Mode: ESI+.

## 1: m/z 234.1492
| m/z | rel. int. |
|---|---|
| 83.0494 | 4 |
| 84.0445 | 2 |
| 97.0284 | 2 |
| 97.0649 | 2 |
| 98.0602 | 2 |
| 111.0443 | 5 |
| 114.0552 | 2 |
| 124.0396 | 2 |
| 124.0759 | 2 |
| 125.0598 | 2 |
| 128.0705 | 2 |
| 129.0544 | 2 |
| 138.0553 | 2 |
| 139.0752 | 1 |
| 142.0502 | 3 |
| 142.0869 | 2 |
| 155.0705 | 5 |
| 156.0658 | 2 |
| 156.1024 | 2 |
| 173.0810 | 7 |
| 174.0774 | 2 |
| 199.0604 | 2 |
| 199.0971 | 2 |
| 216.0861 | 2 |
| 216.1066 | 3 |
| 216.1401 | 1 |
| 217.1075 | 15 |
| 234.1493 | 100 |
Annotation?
Losses from the precursor: C6H6 to 156.1024. Best ion formula, uncertain: C14H20NO2+. RT 0.8 min.

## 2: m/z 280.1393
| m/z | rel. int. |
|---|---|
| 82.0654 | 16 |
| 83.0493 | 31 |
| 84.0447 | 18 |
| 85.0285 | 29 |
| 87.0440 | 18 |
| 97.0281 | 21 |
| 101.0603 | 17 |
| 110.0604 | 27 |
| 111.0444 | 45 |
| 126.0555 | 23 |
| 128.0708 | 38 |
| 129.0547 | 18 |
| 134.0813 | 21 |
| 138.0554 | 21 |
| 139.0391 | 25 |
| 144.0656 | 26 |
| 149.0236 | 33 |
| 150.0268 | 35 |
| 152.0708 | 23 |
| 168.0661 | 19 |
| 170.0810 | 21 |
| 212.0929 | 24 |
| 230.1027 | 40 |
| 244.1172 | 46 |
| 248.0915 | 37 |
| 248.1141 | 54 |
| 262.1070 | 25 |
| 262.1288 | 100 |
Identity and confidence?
Losses from the precursor: H2O to 262.1288, CH4O to 248.1141, 2 H2O to 244.1172, C6H10O4 to 134.0813. Best ion formula, uncertain: C11H22NO7+. RT 0.8 min.
Candidates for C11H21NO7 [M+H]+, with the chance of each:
- COC1OC(C)C(NC(=O)C(O)CCO)C(O)C1O (0.29)
- CC(=O)NC1C(O)CC(C)(O)OC1C(O)C(O)CO (0.07)
- COC1C(O)OC(C)C(NC(=O)C(O)CCO)C1O (0.05)
- something else (0.59)

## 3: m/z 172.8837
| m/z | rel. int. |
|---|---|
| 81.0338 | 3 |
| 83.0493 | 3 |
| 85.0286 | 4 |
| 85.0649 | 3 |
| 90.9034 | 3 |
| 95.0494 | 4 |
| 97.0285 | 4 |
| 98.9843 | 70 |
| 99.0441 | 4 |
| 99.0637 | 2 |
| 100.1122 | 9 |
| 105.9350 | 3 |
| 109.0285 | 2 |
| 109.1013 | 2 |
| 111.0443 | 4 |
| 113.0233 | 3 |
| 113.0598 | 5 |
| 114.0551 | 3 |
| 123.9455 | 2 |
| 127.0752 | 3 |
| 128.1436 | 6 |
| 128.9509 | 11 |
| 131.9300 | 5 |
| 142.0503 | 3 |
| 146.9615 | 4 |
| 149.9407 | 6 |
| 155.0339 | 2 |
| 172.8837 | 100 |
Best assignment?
Unknown. RT 0.8 min.

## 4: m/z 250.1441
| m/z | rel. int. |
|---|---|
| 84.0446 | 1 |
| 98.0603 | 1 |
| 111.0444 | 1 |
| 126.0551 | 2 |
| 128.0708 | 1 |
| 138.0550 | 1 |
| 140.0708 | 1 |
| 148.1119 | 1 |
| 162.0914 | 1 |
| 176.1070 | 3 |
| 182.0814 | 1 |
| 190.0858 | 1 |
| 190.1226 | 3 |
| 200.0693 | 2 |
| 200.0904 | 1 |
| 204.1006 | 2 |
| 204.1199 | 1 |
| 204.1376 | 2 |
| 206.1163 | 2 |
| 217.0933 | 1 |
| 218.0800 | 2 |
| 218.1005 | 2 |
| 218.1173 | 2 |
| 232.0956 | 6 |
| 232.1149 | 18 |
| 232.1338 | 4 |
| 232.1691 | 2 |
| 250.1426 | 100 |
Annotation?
Losses from the precursor: H2O to 232.1338, C2H4O2 to 190.1226. Low-mass fragments fit 138.0550 C7H8NO2+, 126.0551 C6H8NO2+, 111.0444 C6H7O2+. RT 0.7 min.

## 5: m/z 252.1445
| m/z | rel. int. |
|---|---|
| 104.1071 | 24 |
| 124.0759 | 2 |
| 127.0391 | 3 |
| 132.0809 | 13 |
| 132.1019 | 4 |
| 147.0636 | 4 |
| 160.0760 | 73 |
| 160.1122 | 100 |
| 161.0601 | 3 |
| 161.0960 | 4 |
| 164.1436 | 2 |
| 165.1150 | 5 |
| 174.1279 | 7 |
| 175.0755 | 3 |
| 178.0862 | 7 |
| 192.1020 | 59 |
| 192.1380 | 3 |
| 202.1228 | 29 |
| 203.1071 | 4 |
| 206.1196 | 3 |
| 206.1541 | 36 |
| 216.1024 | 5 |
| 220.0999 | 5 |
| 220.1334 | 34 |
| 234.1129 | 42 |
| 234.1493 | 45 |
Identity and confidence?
Best ion formula, uncertain: C10H22NO6+. A better scan would help confirm this. Much of the strong signal is not assigned to this ion. RT 0.7 min.

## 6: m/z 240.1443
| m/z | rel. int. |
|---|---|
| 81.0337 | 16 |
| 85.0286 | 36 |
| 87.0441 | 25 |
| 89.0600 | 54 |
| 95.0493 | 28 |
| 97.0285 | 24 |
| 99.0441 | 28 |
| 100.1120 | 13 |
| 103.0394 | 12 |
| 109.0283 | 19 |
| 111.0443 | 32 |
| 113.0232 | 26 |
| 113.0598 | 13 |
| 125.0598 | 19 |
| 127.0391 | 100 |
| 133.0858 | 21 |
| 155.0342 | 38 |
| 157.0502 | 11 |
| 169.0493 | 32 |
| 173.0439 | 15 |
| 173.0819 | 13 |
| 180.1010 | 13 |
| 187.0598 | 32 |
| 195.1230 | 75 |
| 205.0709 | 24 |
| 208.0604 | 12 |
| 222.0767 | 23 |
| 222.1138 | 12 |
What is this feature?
Losses from the precursor: CH3NO to 195.1230. Ion formula C9H22NO6+; adduct and structure open. A better scan would help confirm this. RT 0.9 min.

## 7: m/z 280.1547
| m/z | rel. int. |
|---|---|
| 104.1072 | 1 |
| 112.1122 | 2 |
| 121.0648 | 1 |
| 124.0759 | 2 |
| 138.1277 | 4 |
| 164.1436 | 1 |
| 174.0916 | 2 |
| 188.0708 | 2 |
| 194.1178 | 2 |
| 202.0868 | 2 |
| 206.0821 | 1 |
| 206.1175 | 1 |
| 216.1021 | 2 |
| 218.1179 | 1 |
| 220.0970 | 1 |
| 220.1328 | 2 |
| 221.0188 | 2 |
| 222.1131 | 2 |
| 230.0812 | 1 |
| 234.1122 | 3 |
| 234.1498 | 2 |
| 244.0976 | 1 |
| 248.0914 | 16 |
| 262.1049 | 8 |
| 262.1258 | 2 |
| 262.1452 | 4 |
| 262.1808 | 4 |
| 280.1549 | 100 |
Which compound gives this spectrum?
Losses from the precursor: H2O to 262.1452, CH2O2 to 234.1498, C2H6O to 234.1122, C2H4O2 to 220.1328. Best ion formula, uncertain: C15H22NO4+. A better scan would help confirm this. RT 0.7 min.

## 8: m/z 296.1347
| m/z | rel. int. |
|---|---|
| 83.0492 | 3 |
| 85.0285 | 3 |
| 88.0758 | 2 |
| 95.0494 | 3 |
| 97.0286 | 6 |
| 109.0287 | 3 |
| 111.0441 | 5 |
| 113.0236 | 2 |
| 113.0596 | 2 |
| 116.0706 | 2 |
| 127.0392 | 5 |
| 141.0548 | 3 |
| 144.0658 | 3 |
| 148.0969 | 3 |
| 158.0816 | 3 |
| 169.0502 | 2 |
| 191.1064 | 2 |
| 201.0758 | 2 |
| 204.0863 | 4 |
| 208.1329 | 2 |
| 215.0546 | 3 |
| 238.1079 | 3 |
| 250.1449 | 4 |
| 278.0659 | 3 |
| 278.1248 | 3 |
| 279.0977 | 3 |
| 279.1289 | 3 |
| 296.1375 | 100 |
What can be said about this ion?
Losses from the precursor: H2O to 278.1248, C6H12O6 to 116.0706. Low-mass fragments fit 158.0816 C7H12NO3+, 144.0658 C6H10NO3+, 85.0285 C4H5O2+. RT 0.8 min.

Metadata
Source given for the study: Ocean Environmental Samples
Acquired on: Q Exactive
Method: Q Exactive LC-MS
Dataset: 220420 PlumesBlooms EnvMetabOrbi
Tags: Ocean
